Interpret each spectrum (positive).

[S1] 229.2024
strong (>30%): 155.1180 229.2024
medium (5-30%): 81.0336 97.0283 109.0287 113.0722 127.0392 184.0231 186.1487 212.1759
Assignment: The ion is C11H25N4O+. This scan alone may not settle the call. Elutes at 2.2 min.

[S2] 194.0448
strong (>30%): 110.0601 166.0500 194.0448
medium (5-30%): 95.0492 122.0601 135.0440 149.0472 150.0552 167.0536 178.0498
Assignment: The ion is C9H8NO4+. Estimated probability 1.00. Elutes at 2.2 min.
Peak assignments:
194.0448 C9H8NO4+ (precursor)
166.0500 C8H8NO3+ (loss of CO)
150.0552 C8H8NO2+ (loss of CO2)
149.0472 C8H7NO2+•
135.0440 C8H7O2+ (loss of CHNO2)
122.0601 C7H8NO+ (loss of C2O3)
110.0601 C6H8NO+ (loss of C3O3)
95.0492 C6H7O+ (loss of C3HNO3)
Candidates, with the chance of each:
0.30 DIMBOA, COc1ccc2c(c1)OC(O)C(=O)N2O as [M+H-H2O]+
0.05 COc1ccc2c(c1)N(O)C(=O)C2=O as [M+H]+
0.65 something else

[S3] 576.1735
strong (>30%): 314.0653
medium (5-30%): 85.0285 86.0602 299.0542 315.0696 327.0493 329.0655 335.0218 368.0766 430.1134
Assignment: Tentative composition C27H30NO13+. This scan alone may not settle the call. Estimated probability 0.66. Elutes at 2.3 min.
Peak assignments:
430.1134 C21H20NO9+
368.0766 C19H14NO7+
329.0655 C17H13O7+
327.0493 C17H11O7+
314.0653 C16H12NO6+
299.0542 C16H11O6+
86.0602 C4H8NO+
85.0285 C4H5O2+

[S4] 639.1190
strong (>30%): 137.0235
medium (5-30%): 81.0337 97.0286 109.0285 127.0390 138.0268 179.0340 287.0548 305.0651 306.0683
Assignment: Tentative composition C27H27O18+. Estimated probability 0.83. Elutes at 2.3 min.
Peak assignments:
305.0651 C15H13O7+
287.0548 C15H11O6+
179.0340 C9H7O4+
137.0235 C7H5O3+
127.0390 C6H7O3+
109.0285 C6H5O2+
97.0286 C5H5O2+
81.0337 C5H5O+

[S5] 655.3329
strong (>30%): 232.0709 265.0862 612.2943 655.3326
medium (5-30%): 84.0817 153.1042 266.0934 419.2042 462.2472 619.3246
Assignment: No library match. No confident formula. Fragments with one fitting formula: 84.0817 C5H10N+. Elutes at 2.3 min.

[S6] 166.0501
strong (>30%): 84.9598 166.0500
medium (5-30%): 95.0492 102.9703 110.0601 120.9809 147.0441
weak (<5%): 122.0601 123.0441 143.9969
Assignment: The ion is C8H8NO3+. Possibly formed in the source. Elutes at 2.3 min.

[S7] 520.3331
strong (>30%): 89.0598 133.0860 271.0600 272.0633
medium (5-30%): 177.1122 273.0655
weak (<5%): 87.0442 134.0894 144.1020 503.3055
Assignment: [M+NH4]+ of C22H46O12, probably undecaethylene glycol, OCCOCCOCCOCCOCCOCCOCCOCCOCCOCCOCCO. Elutes at 2.3 min.

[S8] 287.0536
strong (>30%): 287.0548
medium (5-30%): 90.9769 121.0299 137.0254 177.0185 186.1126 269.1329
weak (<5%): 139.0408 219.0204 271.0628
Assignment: The ion is C15H11O6+. Possibly formed in the source. Elutes at 2.3 min.

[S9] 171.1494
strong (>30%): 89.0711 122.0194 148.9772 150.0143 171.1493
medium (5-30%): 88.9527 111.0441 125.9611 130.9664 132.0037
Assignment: Tentative composition C9H19N2O+. Another ion of the same compound would help confirm this. Much of the strong signal is not assigned to this ion. Elutes at 2.3 min.

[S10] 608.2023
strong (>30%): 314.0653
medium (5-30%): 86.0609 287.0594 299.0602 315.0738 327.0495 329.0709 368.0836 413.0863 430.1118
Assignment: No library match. No confident formula. Fragments with one fitting formula: 86.0609 C4H8NO+. Elutes at 2.3 min.

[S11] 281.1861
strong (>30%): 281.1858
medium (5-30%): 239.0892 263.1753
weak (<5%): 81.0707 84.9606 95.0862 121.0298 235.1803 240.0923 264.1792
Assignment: Likely formula C15H24N2O3 ([M+H]+, ion C15H25N2O3+). Estimated probability 0.84. Elutes at 2.3 min.
Peak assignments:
281.1858 C15H25N2O3+ (precursor)
263.1753 C15H23N2O2+ (loss of H2O)
235.1803 C14H23N2O+ (loss of CH2O2)
95.0862 C7H11+
81.0707 C6H9+

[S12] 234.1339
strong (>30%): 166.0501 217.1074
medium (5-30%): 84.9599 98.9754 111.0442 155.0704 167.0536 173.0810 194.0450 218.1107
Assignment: The ion is C10H20NO5+. Much of the strong signal is not assigned to this ion. Elutes at 2.3 min.

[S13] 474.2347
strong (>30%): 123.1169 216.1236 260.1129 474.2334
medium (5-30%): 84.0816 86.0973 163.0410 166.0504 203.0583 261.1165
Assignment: Tentative composition C22H36NO10+. Estimated probability 0.70. Elutes at 2.3 min.
Peak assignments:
474.2334 C22H36NO10+ (precursor)
260.1129 C11H18NO6+
216.1236 C10H18NO4+
203.0583 C11H9NO3+•
166.0504 C8H8NO3+
123.1169 C9H15+
86.0973 C5H12N+
84.0816 C5H10N+

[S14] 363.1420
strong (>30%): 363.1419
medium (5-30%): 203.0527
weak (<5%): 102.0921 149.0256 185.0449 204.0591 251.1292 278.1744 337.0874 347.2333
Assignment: Likely formula C17H24O7 ([M+Na]+, ion C17H24NaO7+). This scan alone may not settle the call. Estimated probability 0.72. Elutes at 2.3 min.
Peak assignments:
363.1419 C17H24NaO7+ (precursor)
251.1292 C14H19O4+
203.0527 C6H12NaO6+
185.0449 C8H9O5+

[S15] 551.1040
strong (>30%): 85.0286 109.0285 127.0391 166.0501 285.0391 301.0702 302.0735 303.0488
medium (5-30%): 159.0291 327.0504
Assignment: [M+H]+ of C24H22O15; a weak lead is Quercetin 3-O-malonylglucoside, O=C(O)CC(=O)OCC1OC(Oc2c(-c3ccc(O)c(O)c3)oc3cc(O)cc(O)c3c2=O)C(O)C(O)C1O or something close to it. Estimated probability 0.51. Elutes at 2.4 min.
Peak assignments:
327.0504 C17H11O7+
303.0488 C15H11O7+
301.0702 C16H13O6+
285.0391 C15H9O6+
159.0291 C6H7O5+
127.0391 C6H7O3+
109.0285 C6H5O2+
85.0286 C4H5O2+

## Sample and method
Organism or sample type: Zea mays with Bacillus subtilis
Acquired on: Q-Exactive
Preparation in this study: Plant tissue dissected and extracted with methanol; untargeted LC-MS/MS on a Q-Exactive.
Material: corn plant tissue
Treatment: Bacillus subtilis inoculation
Extract: methanol
Data set: Corn-Bacillus Interaction V
